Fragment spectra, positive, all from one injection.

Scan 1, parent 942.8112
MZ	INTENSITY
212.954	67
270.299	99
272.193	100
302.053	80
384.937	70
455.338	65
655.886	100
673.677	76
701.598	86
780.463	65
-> Ion formula probably C59H108NO7+. Another ion of the same compound would help confirm this. Some main peaks are unassigned, so the spectrum may be mixed. It comes off at 41.6 min.

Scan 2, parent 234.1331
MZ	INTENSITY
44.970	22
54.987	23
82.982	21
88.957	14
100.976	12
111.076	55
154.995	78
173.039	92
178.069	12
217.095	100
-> Neutral losses: C4H8 to 178.069. No confident formula. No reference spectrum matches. It comes off at 41.6 min.

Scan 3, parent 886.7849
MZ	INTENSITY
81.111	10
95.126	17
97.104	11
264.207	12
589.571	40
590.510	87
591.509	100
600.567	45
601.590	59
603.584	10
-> Ion formula probably C56H104NO6+. It comes off at 41.6 min.

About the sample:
Species: Homo sapiens
Acquired on: Orbitrap Eclipse
Preparation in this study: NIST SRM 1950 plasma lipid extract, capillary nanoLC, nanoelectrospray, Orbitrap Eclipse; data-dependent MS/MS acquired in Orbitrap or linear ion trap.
Method: MS/MS in quadrupole linear ion trap
Material: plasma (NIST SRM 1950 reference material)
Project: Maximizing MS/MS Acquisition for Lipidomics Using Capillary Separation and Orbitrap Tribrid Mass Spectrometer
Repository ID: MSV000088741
